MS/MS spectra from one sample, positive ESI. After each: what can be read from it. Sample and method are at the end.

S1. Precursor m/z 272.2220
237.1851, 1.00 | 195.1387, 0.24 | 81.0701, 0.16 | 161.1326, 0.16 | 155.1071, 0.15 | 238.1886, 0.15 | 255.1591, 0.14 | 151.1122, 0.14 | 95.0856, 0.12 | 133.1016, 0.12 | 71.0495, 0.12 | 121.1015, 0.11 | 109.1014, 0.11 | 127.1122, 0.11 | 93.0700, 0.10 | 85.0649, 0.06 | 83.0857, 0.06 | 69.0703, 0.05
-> Likely formula C15H26O3 ([M+NH4]+, ion C15H30NO3+). Retention time: 4.3 min.
Assigned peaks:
69.0703 C5H9+
71.0495 C4H7O+
81.0701 C6H9+
83.0857 C6H11+
85.0649 C5H9O+
93.0700 C7H9+
95.0856 C7H11+
109.1014 C8H13+
121.1015 C9H13+
127.1122 C8H15O+
133.1016 C10H13+
155.1071 C9H15O2+
161.1326 C12H17+
195.1387 C12H19O2+ (loss of C3H11NO)
237.1851 C15H25O2+ (loss of H2O + NH3)

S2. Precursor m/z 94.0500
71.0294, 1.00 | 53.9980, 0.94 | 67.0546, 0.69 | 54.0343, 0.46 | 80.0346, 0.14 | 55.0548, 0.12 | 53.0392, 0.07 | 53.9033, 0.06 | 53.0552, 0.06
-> No confident match or formula. Retention time: 4.3 min.

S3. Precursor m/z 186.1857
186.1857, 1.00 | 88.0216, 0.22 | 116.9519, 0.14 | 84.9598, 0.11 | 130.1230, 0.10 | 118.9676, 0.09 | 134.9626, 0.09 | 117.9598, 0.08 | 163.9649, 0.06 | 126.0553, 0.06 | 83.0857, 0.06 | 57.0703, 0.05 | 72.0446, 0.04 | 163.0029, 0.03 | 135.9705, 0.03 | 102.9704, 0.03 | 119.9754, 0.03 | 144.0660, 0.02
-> Best ion formula, uncertain: C11H24NO+. This spectrum alone may not be enough to confirm it. Retention time: 4.3 min.

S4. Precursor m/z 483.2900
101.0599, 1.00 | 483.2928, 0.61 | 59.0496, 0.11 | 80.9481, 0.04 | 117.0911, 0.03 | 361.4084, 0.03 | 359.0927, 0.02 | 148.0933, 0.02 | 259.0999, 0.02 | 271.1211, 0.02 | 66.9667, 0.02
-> Fragments with one fitting formula: 101.0599 C5H9O2+, 59.0496 C3H7O+. Retention time: 4.3 min.

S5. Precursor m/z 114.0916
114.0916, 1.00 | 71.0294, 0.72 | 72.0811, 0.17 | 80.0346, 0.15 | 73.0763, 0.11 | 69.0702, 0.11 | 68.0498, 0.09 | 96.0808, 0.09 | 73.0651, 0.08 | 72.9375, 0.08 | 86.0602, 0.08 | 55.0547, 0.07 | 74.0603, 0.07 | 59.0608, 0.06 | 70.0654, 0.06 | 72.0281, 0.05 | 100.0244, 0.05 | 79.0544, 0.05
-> Likely formula C6H11NO ([M+H]+, ion C6H12NO+). Retention time: 4.3 min.

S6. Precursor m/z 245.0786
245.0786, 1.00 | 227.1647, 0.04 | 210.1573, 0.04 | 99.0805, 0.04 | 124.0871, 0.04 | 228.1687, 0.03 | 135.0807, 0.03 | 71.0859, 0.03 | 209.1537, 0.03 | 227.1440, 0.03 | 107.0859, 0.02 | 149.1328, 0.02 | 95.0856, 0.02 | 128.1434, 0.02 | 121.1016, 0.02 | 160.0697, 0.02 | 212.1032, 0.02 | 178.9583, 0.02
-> Best ion formula, uncertain: C12H14NaO4+. This scan alone may not settle the call. Retention time: 4.3 min.

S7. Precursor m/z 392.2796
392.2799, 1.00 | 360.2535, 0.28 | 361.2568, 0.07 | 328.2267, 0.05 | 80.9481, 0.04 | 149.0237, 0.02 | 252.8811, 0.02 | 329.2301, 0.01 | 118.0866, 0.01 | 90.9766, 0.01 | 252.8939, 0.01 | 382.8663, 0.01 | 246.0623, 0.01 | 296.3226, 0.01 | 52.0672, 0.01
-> Likely formula C23H37NO4 ([M+H]+, ion C23H38NO4+). This scan alone may not settle the call. Retention time: 4.3 min.
Candidates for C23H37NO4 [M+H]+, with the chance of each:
CCN1CC2(C)CCC(OC)C34C5CC6C(OC)CC(O)(C(CC23)C14)C5C6O 25%
CCN1CC2(C)CCC(O)C34C5CC6C(OC)CC(O)(C(CC23)C14)C5C6OC 14%
something else 61%
Assigned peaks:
118.0866 C5H12NO2+
149.0237 C8H5O3+
328.2267 C21H30NO2+ (loss of C2H8O2)
360.2535 C22H34NO3+ (loss of CH4O)
392.2799 precursor

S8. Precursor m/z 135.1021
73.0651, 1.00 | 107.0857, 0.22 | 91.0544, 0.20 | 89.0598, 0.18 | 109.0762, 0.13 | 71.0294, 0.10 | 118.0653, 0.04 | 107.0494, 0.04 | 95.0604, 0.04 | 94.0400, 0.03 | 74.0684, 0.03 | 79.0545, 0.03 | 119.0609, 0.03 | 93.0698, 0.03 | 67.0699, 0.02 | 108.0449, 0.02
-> [M+H]+ of C6H14O3, probably 2-(2-Ethoxyethoxy)ethanol, CCOCCOCCO. This scan alone may not settle the call. Retention time: 4.3 min.
Candidates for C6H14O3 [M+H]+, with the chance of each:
2-(2-Ethoxyethoxy)ethanol, CCOCCOCCO 78%
something else 22%
Assigned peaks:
73.0651 C4H9O+ (*CCOCC)
89.0598 C4H9O2+ (loss of C2H6O)

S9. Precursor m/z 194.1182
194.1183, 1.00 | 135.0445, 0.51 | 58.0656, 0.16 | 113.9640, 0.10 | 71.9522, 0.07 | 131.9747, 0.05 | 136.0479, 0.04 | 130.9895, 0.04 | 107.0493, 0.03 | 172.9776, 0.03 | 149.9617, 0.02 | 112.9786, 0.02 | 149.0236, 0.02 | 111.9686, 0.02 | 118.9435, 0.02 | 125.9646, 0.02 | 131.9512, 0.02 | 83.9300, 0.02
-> Likely formula C11H15NO2 ([M+H]+, ion C11H16NO2+). This scan alone may not settle the call. Retention time: 4.4 min.
Assigned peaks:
58.0656 C3H8N+
107.0493 C7H7O+ (loss of C4H9NO)
135.0445 C8H7O2+ (loss of C3H9N)
194.1183 precursor

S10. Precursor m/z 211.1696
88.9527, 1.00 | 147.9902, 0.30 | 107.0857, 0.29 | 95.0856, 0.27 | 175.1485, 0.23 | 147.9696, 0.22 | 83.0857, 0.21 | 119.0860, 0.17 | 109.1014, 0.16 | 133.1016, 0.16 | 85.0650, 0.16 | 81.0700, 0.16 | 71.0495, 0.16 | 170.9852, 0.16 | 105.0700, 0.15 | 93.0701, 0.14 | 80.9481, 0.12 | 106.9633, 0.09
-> Composition C13H23O2+; not identified further. Retention time: 4.4 min.
Assigned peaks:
71.0495 C4H7O+
81.0700 C6H9+
83.0857 C6H11+
85.0650 C5H9O+
93.0701 C7H9+
95.0856 C7H11+
105.0700 C8H9+
107.0857 C8H11+
109.1014 C8H13+
133.1016 C10H13+ (loss of C3H10O2)
175.1485 C13H19+ (loss of 2 H2O)

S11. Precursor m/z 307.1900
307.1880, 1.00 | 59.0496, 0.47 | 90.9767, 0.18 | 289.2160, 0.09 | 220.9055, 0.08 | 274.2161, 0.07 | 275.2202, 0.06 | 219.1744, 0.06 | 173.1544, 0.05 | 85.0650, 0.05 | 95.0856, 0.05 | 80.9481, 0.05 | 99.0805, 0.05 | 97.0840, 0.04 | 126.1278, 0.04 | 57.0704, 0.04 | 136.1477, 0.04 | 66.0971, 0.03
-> Fragments with one fitting formula: 173.1544 C10H21O2+, 126.1278 C8H16N+, 99.0805 C6H11O+, 95.0856 C7H11+, 85.0650 C5H9O+, 59.0496 C3H7O+, 57.0704 C4H9+. Retention time: 4.4 min.

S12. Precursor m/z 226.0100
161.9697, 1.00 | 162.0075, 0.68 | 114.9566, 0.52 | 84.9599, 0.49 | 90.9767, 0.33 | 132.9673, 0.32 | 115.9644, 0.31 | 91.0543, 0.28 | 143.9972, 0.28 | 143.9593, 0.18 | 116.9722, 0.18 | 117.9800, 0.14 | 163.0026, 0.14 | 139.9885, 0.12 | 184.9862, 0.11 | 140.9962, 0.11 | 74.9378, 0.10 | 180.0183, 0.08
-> Reads as inorganic or metal-containing ion. Retention time: 4.4 min.

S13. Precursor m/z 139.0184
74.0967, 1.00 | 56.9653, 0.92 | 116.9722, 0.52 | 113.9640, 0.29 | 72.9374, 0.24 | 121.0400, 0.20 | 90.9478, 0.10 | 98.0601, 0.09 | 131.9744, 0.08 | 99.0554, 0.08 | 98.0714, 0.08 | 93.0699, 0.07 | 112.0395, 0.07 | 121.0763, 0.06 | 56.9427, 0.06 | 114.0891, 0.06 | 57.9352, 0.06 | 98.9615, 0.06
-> Unassigned. Retention time: 4.4 min.

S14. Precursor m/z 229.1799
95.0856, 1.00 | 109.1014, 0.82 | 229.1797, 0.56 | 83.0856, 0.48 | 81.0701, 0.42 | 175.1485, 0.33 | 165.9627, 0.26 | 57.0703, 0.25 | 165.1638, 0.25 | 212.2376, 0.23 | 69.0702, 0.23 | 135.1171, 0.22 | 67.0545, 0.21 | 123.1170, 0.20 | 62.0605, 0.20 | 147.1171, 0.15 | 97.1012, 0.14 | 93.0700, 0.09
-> Likely formula C13H24O3 ([M+H]+, ion C13H25O3+). Retention time: 4.5 min.
Candidates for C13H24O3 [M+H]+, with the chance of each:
12-keto tridecanoic acid, CC(=O)CCCCCCCCCCC(=O)O 15%
something else 85%
Assigned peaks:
57.0703 C4H9+
67.0545 C5H7+
69.0702 C5H9+
81.0701 C6H9+
83.0856 C6H11+
93.0700 C7H9+
95.0856 C7H11+
97.1012 C7H13+
109.1014 C8H13+
123.1170 C9H15+
135.1171 C10H15+ (loss of C3H10O3)
147.1171 C11H15+ (loss of C2H10O3)
165.1638 C12H21+ (loss of CH2O2 + H2O)
175.1485 C13H19+ (loss of 3 H2O)
229.1797 precursor

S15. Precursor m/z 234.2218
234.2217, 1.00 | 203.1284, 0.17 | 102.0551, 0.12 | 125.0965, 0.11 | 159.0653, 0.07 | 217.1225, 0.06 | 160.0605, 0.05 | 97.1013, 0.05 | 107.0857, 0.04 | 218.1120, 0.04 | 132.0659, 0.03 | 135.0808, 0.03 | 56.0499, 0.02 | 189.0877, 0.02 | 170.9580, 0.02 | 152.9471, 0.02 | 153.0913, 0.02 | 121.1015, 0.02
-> Best ion formula, uncertain: C16H28N+. This spectrum alone may not be enough to confirm it. Retention time: 4.5 min.

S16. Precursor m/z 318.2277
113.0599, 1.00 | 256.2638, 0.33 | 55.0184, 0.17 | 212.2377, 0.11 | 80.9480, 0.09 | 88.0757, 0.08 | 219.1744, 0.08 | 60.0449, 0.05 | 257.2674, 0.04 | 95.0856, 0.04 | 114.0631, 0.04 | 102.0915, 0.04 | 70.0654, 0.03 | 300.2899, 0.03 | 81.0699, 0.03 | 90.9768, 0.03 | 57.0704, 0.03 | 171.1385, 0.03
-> Likely formula C16H28O5 ([M+NH4]+, ion C16H32NO5+). Retention time: 4.5 min.
Assigned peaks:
55.0184 C3H3O+
113.0599 C6H9O2+
212.2377 C14H30N+
219.1744 C15H23O+ (loss of CH9NO4)

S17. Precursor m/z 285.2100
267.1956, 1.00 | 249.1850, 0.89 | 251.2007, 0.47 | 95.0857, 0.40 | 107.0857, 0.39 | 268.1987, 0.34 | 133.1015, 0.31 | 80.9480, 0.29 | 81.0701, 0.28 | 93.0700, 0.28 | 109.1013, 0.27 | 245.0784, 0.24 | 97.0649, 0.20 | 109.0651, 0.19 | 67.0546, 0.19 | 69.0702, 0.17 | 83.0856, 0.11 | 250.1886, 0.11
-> Fragments with one fitting formula: 109.1013 C8H13+, 107.0857 C8H11+, 95.0857 C7H11+, 93.0700 C7H9+, 83.0856 C6H11+, 81.0701 C6H9+, 69.0702 C5H9+, 67.0546 C5H7+. Retention time: 4.5 min.

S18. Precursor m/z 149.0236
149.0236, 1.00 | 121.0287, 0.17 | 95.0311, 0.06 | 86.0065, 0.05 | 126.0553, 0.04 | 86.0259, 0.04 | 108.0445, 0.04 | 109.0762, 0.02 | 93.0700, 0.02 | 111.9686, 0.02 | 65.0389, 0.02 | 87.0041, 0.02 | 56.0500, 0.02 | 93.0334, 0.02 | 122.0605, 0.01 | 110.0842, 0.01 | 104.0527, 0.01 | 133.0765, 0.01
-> Composition C8H5O3+; not identified further. This scan alone may not settle the call. Retention time: 4.5 min.

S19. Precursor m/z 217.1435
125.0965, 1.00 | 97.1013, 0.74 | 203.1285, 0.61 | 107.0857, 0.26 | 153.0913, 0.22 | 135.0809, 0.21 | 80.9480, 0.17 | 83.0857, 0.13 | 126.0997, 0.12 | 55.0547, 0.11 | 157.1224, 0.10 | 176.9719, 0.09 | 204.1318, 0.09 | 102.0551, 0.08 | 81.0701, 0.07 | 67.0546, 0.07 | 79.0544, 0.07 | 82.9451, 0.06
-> Tentatively Dimethyl azelate, COC(=O)CCCCCCCC(=O)OC (C11H20O4, [M+H]+). Retention time: 4.5 min.
Candidates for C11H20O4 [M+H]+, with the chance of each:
Dimethyl azelate, COC(=O)CCCCCCCC(=O)OC 69%
10-Methoxy-10-oxodecanoic acid, COC(=O)CCCCCCCCC(=O)O 4%
something else 27%
Assigned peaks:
55.0547 C4H7+
67.0546 C5H7+
79.0544 C6H7+
81.0701 C6H9+
83.0857 C6H11+
97.1013 C7H13+
107.0857 C8H11+
125.0965 C8H13O+ (loss of C3H8O3)
135.0809 C9H11O+ (loss of C2H10O3)
153.0913 C9H13O2+ (loss of C2H8O2)
157.1224 C9H17O2+ (loss of C2H4O2)
203.1285 C10H19O4+ (loss of CH2)

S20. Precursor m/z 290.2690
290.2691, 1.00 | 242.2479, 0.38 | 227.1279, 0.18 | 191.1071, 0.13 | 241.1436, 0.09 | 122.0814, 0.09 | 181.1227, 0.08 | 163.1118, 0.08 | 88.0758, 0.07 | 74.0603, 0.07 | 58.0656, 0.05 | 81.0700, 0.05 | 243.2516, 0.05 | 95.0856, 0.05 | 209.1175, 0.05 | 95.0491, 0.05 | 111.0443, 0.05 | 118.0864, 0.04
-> Best ion formula, uncertain: C16H36NO3+. Retention time: 4.5 min.
Candidates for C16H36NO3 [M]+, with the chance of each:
dodecyl-hydroxy-bis(2-hydroxyethyl)azanium, CCCCCCCCCCCC[N+](O)(CCO)CCO 30%
something else 70%
Assigned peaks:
58.0656 C3H8N+
74.0603 C3H8NO+
81.0700 C6H9+
88.0758 C4H10NO+
95.0491 C6H7O+
95.0856 C7H11+
118.0864 C5H12NO2+
122.0814 C4H12NO3+
242.2479 C15H32NO+ (loss of CH4O2)
290.2691 precursor

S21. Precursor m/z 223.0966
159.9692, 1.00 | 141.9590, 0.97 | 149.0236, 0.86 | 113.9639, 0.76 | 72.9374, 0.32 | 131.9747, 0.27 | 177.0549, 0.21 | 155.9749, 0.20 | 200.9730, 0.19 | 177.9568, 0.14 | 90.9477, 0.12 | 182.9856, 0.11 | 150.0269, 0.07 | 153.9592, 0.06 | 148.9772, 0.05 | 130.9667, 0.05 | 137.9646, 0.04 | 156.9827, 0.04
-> C12H14O4, seen as [M+H]+; assigned to Diethyl phthalate, CCOC(=O)c1ccccc1C(=O)OCC. Much of the strong signal is not assigned to this ion. Retention time: 4.5 min.

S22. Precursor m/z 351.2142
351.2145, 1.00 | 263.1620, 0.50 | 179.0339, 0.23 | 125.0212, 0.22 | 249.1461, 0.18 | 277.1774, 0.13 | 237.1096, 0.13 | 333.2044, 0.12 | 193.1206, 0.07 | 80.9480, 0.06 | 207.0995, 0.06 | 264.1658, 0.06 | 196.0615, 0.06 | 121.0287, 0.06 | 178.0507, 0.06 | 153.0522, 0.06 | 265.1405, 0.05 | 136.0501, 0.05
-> Likely formula C18H32O5 ([M+Na]+, ion C18H32NaO5+). Retention time: 4.5 min.
Assigned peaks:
121.0287 C7H5O2+
125.0212 C4H6NaO3+
153.0522 C6H10NaO3+
193.1206 C10H18NaO2+
207.0995 C10H16NaO3+
237.1096 C11H18NaO4+
249.1461 C13H22NaO3+
263.1620 C14H24NaO3+ (loss of C4H8O2)
265.1405 C13H22NaO4+ (loss of C5H10O)
277.1774 C15H26NaO3+ (loss of C3H6O2)
333.2044 C18H30NaO4+ (loss of H2O)
351.2145 precursor

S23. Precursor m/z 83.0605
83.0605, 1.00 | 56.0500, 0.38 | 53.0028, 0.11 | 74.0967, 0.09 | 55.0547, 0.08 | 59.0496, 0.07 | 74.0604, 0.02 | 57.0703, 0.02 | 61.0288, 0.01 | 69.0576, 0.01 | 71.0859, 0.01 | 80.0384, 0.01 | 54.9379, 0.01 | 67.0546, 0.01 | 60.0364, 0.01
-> Likely formula C4H6N2 ([M+H]+, ion C4H7N2+). Retention time: 4.6 min.
Candidates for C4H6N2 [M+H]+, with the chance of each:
Fomepizole, Cc1cn[nH]c1 42%
4-methylimidazole, Cc1cnc[nH]1 8%
something else 50%
Assigned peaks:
56.0500 C3H6N+ (loss of HCN)
83.0605 precursor

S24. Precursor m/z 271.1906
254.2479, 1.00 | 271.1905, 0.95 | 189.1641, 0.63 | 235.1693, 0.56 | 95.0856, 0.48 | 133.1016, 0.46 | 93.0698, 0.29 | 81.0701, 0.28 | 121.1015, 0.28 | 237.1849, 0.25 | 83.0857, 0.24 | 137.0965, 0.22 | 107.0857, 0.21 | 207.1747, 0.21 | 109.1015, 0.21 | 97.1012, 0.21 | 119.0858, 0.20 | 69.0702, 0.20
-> Composition C15H27O4+; not identified further. Retention time: 4.6 min.
Assigned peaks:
69.0702 C5H9+
81.0701 C6H9+
83.0857 C6H11+
93.0698 C7H9+
95.0856 C7H11+
97.1012 C7H13+
107.0857 C8H11+
109.1015 C8H13+
119.0858 C9H11+
121.1015 C9H13+
133.1016 C10H13+
137.0965 C9H13O+
189.1641 C14H21+ (loss of CH6O4)
207.1747 C14H23O+ (loss of CH2O2 + H2O)
235.1693 C15H23O2+ (loss of 2 H2O)
271.1905 precursor

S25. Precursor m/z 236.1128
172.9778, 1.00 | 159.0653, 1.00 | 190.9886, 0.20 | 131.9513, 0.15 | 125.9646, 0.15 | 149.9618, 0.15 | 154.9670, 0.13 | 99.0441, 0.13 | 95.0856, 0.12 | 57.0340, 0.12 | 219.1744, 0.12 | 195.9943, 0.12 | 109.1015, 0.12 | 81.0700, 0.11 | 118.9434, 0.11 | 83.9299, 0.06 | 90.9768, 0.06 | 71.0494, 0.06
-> Composition C9H18NO6+; not identified further. Much of the strong signal is not assigned to this ion. Retention time: 4.6 min.

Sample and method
Organism or sample type: Mus musculus
Acquired on: Q Exactive
Study design: Plasma from mice raised for 10 weeks under normal oxygen, intermittent hypoxia or intermittent hypercapnia, as a model of obstructive sleep apnea.
Time: 10 weeks
Material: blood plasma
Study: 2018 Mouse intermittent hypoxia (IH) - Blood plasma
Keywords: intermittent hypoxia, Blood plasma
